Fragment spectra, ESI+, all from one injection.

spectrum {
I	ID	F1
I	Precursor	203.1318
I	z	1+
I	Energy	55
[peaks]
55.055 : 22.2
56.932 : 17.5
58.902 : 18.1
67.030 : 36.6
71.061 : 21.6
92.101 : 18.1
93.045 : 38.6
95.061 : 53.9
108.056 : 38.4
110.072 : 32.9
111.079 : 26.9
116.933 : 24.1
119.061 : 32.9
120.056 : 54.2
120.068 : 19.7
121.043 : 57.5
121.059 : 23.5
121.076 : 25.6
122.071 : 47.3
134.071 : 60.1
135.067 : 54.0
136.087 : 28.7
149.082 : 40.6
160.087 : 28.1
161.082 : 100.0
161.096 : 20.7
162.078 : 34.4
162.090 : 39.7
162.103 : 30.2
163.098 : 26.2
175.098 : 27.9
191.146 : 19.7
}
Unknown. Retention 15.8 min.

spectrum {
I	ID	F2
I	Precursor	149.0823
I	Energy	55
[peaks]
54.035 : 7.4 = C3H4N+ loss of C4H5N3
65.039 : 90.9 = C5H5+ loss of C2H4N4
65.889 : 4.5
66.035 : 5.7 = C4H4N+ loss of C3H5N3
67.030 : 5.9 = C3H3N2+ loss of C4H6N2
68.050 : 12.7 = C4H6N+ loss of C3H3N3
79.030 : 6.3 = C4H3N2+ loss of C3H6N2
80.050 : 9.9 = C5H6N+ loss of C2H3N3
81.045 : 19.6 = C4H5N2+ loss of C3H4N2
93.034 : 21.0
95.061 : 11.1 = C5H7N2+ loss of C2H2N2
98.036 : 4.6
106.040 : 10.1 = C5H4N3+ loss of C2H5N
107.061 : 17.3 = C6H7N2+ loss of CH2N2
108.056 : 12.3 = C5H6N3+ loss of C2H3N
108.068 : 5.2
109.076 : 13.1 = C6H9N2+ loss of CN2
110.084 : 15.9
111.044 : 33.4
121.029 : 100.0
121.040 : 35.3
122.072 : 49.1 = C6H8N3+ loss of HCN
132.056 : 9.3 = C7H6N3+ loss of NH3
140.082 : 9.2
149.082 : 84.2 = C7H9N4+ (precursor)
}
Ion C7H9N4+, likely [M+H]+ of C7H8N4; structure open. Retention 15.6 min.
Candidates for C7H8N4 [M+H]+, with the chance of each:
  0.06 5,7-dimethyl-[1,2,4]triazolo[1,5-a]pyrimidine, Cc1cc(C)n2ncnc2n1
  0.06 (4,6-Dimethylpyrimidin-2-yl)cyanamide, Cc1cc(C)nc(NC#N)n1
  0.04 5,7-Dimethyl-[1,2,4]triazolo[4,3-a]pyrimidine, Cc1cc(C)n2cnnc2n1
  0.84 none of these

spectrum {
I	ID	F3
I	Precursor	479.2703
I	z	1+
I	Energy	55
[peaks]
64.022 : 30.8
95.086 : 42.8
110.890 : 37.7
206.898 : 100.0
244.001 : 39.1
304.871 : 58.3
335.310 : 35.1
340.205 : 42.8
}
Best ion formula, uncertain: C28H41NaO3P+. Another ion of the same compound would help confirm this. Some main peaks are unassigned, so the spectrum may be mixed. Retention 15.7 min.

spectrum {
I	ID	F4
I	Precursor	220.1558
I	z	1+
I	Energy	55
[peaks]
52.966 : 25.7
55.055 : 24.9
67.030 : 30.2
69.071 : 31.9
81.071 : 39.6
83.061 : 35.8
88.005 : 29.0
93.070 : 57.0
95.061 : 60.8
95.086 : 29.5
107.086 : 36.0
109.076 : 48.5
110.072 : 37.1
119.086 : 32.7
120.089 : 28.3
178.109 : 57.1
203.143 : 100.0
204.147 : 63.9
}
Precursor loses C3H6 to 178.109. Fragments with one fitting formula: 110.072 C5H8N3+, 109.076 C6H9N2+, 95.061 C5H7N2+, 83.061 C4H7N2+, 67.030 C3H3N2+. Commonly read as 110.072 (histidine immonium), though other structures fit. Retention 15.8 min.

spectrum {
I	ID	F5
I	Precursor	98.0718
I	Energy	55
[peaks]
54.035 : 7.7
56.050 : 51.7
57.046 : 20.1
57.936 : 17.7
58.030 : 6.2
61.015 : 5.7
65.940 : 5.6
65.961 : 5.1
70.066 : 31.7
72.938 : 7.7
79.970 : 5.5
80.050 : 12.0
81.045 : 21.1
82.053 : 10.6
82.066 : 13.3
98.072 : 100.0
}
Precursor loses NH3 to 81.045. Fragments with one fitting formula: 81.045 C4H5N2+. The spectrum may be mixed. Retention 15.5 min.

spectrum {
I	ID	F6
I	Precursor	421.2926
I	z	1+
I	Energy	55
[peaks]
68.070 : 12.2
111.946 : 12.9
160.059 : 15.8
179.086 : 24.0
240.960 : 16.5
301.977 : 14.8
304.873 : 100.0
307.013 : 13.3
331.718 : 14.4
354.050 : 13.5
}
Best ion formula, uncertain: C23H42NaO5+. Another ion of the same compound would help confirm this. Some main peaks are unassigned, so the spectrum may be mixed. Retention 15.6 min.

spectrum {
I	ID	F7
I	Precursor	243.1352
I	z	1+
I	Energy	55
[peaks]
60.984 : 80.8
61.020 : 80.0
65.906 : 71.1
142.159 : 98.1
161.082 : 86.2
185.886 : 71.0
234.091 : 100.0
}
Best ion formula, uncertain: C12H15N6+. Another ion of the same compound would help confirm this. Some main peaks are unassigned, so the spectrum may be mixed. Retention 15.5 min.

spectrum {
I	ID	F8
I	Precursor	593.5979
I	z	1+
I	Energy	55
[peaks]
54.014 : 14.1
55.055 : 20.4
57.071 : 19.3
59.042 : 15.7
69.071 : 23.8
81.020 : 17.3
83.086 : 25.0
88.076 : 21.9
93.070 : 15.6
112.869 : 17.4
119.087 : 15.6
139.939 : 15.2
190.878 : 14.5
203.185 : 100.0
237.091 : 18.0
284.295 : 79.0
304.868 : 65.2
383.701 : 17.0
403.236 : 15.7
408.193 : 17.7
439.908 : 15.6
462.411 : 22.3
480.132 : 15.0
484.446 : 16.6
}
Fragments with one fitting formula: 93.070 C7H9+, 88.076 C4H10NO+, 83.086 C6H11+, 69.071 C5H9+, 55.055 C4H7+. Retention 15.8 min.

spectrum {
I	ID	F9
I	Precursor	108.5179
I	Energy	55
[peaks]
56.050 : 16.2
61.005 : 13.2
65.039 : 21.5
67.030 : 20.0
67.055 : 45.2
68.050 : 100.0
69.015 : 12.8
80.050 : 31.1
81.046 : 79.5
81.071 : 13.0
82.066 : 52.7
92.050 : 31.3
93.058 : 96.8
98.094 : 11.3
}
Unassigned. The spectrum may be mixed. Retention 15.8 min.

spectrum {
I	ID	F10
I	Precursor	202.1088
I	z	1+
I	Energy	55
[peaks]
67.954 : 19.2
78.104 : 17.9
91.029 : 18.5 = C5H3N2+
93.045 : 28.0 = C5H5N2+
111.969 : 21.2
114.957 : 30.8
119.061 : 32.2 = C7H7N2+ loss of C3H5N3
120.056 : 57.0 = C6H6N3+ loss of C4H6N2
122.072 : 30.0 = C6H8N3+ loss of C4H4N2
132.967 : 31.7
134.072 : 39.2 = C7H8N3+ loss of C3H4N2
142.107 : 20.1
148.087 : 27.3 = C8H10N3+ loss of C2H2N2
158.072 : 22.3 = C9H8N3+ loss of CH4N2
161.082 : 100.0 = C8H9N4+ loss of C2H3N
162.090 : 41.2 = C8H10N4+•
170.810 : 18.5
175.098 : 28.3 = C9H11N4+ loss of HCN
189.221 : 19.0
202.109 : 44.5 = C10H12N5+ (precursor)
}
Best ion formula, uncertain: C10H12N5+. Retention 15.6 min.

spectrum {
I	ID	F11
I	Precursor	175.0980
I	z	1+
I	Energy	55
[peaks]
66.035 : 14.4 = C4H4N+
67.030 : 14.3 = C3H3N2+
68.050 : 14.3 = C4H6N+
71.001 : 14.7
80.050 : 15.9 = C5H6N+ loss of C4H5N3
91.055 : 13.8 = C7H7+ loss of C2H4N4
93.045 : 37.5 = C5H5N2+ loss of C4H6N2
94.066 : 14.2 = C6H8N+ loss of C3H3N3
95.061 : 26.0 = C5H7N2+ loss of C4H4N2
105.071 : 14.6
106.066 : 17.4 = C7H8N+ loss of C2H3N3
106.873 : 12.6
107.061 : 35.1 = C6H7N2+ loss of C3H4N2
108.069 : 14.6 = C6H8N2+•
118.065 : 46.5 = C8H8N+ loss of CH3N3
119.061 : 17.9 = C7H7N2+ loss of C2H4N2
120.056 : 32.9 = C6H6N3+ loss of C3H5N
120.081 : 12.6 = C8H10N+ loss of CHN3
122.071 : 13.8 = C6H8N3+ loss of C3H3N
132.081 : 100.0
133.076 : 26.9 = C8H9N2+ loss of CH2N2
134.072 : 89.9 = C7H8N3+ loss of C2H3N
135.067 : 30.2 = C6H7N4+ loss of C3H4
135.079 : 61.1 = C7H9N3+•
136.075 : 53.7 = C6H8N4+•
144.081 : 50.6
145.089 : 23.0
146.096 : 13.0
147.066 : 15.7 = C7H7N4+ loss of C2H4
148.087 : 46.8 = C8H10N3+ loss of HCN
151.941 : 12.9
154.056 : 11.8
158.071 : 23.5 = C9H8N3+ loss of NH3
158.096 : 19.2
159.104 : 35.2
175.098 : 75.3 = C9H11N4+ (precursor)
}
Ion formula C9H11N4+; adduct and structure open. Retention 15.4 min.

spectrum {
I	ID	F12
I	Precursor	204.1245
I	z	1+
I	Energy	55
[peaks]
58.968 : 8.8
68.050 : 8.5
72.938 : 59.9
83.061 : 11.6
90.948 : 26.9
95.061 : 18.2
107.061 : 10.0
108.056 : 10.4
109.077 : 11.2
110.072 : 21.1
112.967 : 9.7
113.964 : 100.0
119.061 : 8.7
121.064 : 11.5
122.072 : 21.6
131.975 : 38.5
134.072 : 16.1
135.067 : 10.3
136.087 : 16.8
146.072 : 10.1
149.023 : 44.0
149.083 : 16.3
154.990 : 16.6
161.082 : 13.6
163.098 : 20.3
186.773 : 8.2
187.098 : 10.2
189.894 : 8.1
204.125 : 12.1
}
Ion formula C10H14N5+; adduct and structure open. Another ion of the same compound would help confirm this. Some main peaks are unassigned, so the spectrum may be mixed. Retention 15.6 min.

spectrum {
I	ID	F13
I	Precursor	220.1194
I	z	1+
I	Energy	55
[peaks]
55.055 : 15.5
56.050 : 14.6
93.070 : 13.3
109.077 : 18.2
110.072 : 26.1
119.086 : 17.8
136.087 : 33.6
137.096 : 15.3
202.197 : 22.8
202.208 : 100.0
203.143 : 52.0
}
Best ion formula, uncertain: C10H14N5O+. Another ion of the same compound would help confirm this. Retention 15.4 min.

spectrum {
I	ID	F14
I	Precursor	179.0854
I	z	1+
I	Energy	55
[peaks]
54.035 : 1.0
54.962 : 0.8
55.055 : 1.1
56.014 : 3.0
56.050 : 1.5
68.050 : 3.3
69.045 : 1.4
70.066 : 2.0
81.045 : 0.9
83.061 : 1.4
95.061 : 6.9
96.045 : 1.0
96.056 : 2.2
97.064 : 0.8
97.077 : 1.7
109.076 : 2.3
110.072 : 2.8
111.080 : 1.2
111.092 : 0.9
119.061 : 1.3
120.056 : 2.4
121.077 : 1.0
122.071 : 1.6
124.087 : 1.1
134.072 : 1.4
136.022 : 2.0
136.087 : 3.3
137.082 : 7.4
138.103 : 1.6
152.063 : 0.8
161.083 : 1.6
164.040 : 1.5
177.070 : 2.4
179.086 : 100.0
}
Fragments with one fitting formula: 70.066 C4H8N+. Commonly read as 70.066 (proline immonium), though other structures fit. Retention 15.7 min.

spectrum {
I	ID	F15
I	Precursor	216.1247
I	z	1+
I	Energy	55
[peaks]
53.945 : 44.5
69.074 : 39.5
81.046 : 53.0 = C4H5N2+
93.981 : 42.0
125.832 : 48.1
134.071 : 95.3 = C7H8N3+ loss of C4H6N2
135.067 : 73.4 = C6H7N4+ loss of C5H7N
138.995 : 57.2
149.083 : 73.2 = C7H9N4+ loss of C4H5N
173.083 : 74.7 = C9H9N4+ loss of C2H5N
175.098 : 100.0 = C9H11N4+ loss of C2H3N
216.125 : 48.2 = C11H14N5+ (precursor)
}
Best ion formula, uncertain: C11H14N5+. Another ion of the same compound would help confirm this. Retention 15.5 min.

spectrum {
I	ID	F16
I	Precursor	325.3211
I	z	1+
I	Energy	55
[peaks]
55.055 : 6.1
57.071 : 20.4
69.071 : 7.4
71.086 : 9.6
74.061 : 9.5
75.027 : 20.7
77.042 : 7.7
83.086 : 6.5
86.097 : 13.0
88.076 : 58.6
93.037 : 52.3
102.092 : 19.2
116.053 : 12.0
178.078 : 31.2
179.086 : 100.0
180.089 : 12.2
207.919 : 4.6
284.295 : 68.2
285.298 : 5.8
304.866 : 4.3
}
Fragments with one fitting formula: 102.092 C5H12NO+, 88.076 C4H10NO+, 86.097 C5H12N+, 83.086 C6H11+, 74.061 C3H8NO+, 71.086 C5H11+. Retention 15.4 min.

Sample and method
Organism or sample type: Bacteroides thetaiotaomicron
Mass spectrometer: Thermo Q-Exactive HF
This injection: material: microbial cells; strain: ATCC 29148; method: Fmoc-derivatization-LC-HRMS; time: 24 h; treatment: 13C-labelled inulin tracer
Project: Investigation of polyamine biosynthesis and metabolism in gut microbiome by stale isotope resolved metabolomics
Repository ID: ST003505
